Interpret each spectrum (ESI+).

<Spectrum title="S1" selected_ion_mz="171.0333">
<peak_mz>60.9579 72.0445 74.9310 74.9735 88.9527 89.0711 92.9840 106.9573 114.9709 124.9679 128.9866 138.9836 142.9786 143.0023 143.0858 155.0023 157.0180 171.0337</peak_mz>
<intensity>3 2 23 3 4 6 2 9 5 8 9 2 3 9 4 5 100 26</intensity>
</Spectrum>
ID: Probably not a sample metabolite as such: calcium adduct ion, CaC7H10NNa+. (p = 0.72). It comes off at 25.0 min.

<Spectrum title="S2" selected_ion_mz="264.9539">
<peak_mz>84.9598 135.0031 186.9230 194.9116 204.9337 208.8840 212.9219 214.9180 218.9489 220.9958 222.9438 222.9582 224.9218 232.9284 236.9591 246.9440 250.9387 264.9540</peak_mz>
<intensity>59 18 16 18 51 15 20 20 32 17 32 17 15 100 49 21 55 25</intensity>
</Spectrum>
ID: Reads as inorganic or metal-containing ion. (p = 0.80). It comes off at 25.1 min.

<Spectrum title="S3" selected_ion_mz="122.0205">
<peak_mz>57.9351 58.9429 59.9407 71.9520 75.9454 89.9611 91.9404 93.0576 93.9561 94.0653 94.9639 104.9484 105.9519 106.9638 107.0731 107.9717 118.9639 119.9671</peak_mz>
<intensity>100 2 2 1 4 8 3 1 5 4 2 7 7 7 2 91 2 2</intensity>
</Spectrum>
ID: Reads as inorganic or metal-containing ion. (p = 0.80). It comes off at 25.1 min.

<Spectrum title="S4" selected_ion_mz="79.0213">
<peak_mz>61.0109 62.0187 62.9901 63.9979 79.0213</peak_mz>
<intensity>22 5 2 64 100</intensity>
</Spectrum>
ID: Best structure, with high confidence: Dimethyl sulfoxide, C[S+](C)[O-] (C2H6OS, [M+H]+). (p = 0.90). It comes off at 25.1 min.
Chance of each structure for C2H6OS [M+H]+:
- 0.90 Dimethyl sulfoxide, C[S+](C)[O-]
- 0.10 none of these
Annotated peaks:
- 61.0109 C2H5S+ (loss of H2O)
- 79.0213 C2H7OS+ (precursor)

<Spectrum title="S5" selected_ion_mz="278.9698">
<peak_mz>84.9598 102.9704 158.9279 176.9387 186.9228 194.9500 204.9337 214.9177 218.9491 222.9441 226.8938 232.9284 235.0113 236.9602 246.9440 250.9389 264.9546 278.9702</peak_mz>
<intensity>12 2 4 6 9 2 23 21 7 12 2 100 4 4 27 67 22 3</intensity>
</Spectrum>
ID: Reads as inorganic or metal-containing ion. (p = 0.80). It comes off at 25.1 min.

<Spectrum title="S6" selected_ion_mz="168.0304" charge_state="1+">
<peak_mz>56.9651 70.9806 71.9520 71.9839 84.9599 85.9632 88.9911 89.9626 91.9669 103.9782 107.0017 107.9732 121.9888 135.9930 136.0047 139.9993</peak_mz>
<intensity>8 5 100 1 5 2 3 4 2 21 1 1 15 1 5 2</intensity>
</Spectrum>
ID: Reads as inorganic or metal-containing ion. (p = 0.80). It comes off at 25.1 min.

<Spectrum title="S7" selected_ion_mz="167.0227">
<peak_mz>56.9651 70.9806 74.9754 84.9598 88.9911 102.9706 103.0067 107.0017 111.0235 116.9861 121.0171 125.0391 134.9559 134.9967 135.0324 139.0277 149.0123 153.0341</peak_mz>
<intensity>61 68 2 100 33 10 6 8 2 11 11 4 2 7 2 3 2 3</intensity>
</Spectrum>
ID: Reads as inorganic or metal-containing ion. (p = 0.80). It comes off at 25.1 min.

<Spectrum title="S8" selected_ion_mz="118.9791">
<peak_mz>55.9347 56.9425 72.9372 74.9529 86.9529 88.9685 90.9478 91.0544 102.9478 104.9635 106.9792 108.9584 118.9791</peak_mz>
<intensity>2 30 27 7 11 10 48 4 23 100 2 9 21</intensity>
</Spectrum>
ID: Reads as inorganic or metal-containing ion. (p = 0.80). It comes off at 25.1 min.

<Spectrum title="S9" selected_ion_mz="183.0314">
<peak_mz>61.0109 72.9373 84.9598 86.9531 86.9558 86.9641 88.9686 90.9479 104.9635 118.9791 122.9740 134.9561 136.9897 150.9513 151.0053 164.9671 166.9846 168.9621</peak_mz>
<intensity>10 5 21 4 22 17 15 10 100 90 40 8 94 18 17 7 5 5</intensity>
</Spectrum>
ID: Reads as inorganic or metal-containing ion. (p = 0.80). It comes off at 25.1 min.

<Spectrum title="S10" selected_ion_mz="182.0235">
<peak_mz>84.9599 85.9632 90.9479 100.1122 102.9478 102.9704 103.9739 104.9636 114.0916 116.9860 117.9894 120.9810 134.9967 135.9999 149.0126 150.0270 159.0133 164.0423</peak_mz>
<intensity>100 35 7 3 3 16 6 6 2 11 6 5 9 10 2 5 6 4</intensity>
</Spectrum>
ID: Reads as inorganic or metal-containing ion. (p = 0.80). It comes off at 25.1 min.

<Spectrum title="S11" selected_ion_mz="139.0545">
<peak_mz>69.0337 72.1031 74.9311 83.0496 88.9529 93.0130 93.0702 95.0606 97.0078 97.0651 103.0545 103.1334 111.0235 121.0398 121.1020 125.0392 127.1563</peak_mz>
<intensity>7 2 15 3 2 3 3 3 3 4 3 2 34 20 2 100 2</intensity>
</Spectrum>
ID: Losses from the precursor: C2H4 to 111.0235. Tentative formulas, best first: C11H7+, score 0.83. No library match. It comes off at 25.1 min.

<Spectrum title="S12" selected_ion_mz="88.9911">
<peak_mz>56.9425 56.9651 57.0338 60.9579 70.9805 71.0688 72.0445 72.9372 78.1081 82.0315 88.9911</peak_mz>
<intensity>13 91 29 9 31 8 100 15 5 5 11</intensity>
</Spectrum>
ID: Reads as inorganic or metal-containing ion. A better scan would help confirm this. (p = 0.78). It comes off at 25.1 min.

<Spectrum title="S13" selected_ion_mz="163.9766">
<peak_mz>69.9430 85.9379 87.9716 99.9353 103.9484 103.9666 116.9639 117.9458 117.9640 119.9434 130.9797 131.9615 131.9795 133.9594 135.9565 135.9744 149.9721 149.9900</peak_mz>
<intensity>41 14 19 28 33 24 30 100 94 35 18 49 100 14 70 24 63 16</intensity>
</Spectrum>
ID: Reads as inorganic or metal-containing ion. (p = 0.80). It comes off at 25.1 min.

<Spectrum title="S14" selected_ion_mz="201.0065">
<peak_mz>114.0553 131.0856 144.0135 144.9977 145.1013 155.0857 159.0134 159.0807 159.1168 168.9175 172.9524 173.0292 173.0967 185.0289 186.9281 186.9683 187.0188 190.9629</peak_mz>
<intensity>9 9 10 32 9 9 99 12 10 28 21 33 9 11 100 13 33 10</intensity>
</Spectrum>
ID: Reads as inorganic or metal-containing ion. A better scan would help confirm this. (p = 0.78). It comes off at 25.1 min.

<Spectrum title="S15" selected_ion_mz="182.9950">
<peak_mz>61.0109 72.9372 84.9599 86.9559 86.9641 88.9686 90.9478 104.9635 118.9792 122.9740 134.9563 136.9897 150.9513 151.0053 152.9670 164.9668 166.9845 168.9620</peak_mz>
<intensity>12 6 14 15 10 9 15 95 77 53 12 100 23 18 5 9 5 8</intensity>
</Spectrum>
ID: Reads as inorganic or metal-containing ion. (p = 0.80). It comes off at 25.2 min.

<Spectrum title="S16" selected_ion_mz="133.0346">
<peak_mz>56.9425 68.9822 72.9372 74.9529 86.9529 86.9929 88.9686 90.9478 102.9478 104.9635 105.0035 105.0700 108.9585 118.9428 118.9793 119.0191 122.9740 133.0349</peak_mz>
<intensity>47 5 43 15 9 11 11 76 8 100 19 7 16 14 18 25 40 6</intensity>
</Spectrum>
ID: Probably not a sample metabolite as such: magnesium adduct ion, MgC3H9O4+. A better scan would help confirm this. (p = 0.71). It comes off at 25.2 min.

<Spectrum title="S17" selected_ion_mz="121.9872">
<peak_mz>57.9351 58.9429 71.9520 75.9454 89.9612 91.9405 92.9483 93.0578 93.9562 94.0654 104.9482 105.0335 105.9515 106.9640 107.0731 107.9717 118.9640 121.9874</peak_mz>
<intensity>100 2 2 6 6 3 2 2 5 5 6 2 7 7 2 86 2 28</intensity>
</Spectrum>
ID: Reads as inorganic or metal-containing ion. (p = 0.80). It comes off at 25.2 min.

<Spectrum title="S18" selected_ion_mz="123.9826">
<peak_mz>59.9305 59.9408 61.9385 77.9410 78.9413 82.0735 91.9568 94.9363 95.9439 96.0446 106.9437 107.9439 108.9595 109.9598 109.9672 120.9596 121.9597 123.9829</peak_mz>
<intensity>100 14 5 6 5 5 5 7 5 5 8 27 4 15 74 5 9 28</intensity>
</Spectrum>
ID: Reads as inorganic or metal-containing ion. (p = 0.80). It comes off at 25.2 min.

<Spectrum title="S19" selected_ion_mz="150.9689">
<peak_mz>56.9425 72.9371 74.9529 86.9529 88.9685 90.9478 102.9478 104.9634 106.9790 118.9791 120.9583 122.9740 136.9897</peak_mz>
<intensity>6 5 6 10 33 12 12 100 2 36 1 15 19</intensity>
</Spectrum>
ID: Reads as inorganic or metal-containing ion. (p = 0.80). It comes off at 25.2 min.

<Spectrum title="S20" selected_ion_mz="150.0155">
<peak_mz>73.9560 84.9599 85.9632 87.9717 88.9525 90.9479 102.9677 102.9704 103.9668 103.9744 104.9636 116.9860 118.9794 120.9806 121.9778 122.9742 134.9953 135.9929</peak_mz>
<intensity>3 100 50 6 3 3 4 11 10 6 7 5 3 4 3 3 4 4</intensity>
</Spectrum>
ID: Reads as inorganic or metal-containing ion. (p = 0.80). It comes off at 25.2 min.

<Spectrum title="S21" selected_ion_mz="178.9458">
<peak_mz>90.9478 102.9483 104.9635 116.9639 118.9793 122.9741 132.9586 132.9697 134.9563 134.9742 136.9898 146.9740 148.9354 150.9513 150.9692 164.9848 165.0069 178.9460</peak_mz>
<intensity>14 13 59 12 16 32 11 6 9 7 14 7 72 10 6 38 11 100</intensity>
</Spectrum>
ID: Reads as inorganic or metal-containing ion. (p = 0.80). It comes off at 25.2 min.

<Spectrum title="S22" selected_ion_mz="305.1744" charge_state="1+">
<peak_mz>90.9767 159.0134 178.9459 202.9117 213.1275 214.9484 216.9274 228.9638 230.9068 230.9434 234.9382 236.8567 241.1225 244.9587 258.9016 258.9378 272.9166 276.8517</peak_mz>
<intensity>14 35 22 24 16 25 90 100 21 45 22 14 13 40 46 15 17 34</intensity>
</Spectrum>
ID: Best ion formula, uncertain: C18H25O4+. The call may need more than this one scan. It comes off at 25.2 min.

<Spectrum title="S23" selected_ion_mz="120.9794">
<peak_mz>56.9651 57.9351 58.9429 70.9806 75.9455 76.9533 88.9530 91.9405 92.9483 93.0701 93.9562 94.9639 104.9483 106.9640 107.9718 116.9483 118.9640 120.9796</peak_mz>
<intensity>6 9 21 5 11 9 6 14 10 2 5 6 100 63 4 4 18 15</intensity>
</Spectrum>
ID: Reads as inorganic or metal-containing ion. (p = 0.80). It comes off at 25.2 min.

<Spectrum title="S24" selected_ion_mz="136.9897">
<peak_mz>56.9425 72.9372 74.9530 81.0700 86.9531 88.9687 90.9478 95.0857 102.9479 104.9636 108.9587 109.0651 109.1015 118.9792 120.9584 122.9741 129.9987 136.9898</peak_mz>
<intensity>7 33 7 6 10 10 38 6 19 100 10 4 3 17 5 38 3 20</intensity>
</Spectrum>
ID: Reads as inorganic or metal-containing ion. (p = 0.80). It comes off at 25.2 min.

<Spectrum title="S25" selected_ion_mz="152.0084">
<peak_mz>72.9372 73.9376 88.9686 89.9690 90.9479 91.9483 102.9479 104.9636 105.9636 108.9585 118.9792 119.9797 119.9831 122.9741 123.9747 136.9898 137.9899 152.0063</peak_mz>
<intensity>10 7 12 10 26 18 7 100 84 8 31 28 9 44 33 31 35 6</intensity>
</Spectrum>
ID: Reads as inorganic or metal-containing ion. (p = 0.80). It comes off at 25.2 min.

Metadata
MS platform: Q Exactive HF
Sample: extract: solid-phase extraction (HLB disk), acetonitrile/water 10:90; setting: river, Luxembourg monitoring; method: LC-HRMS Q Exactive HF, positive mode; material: river surface water
Project: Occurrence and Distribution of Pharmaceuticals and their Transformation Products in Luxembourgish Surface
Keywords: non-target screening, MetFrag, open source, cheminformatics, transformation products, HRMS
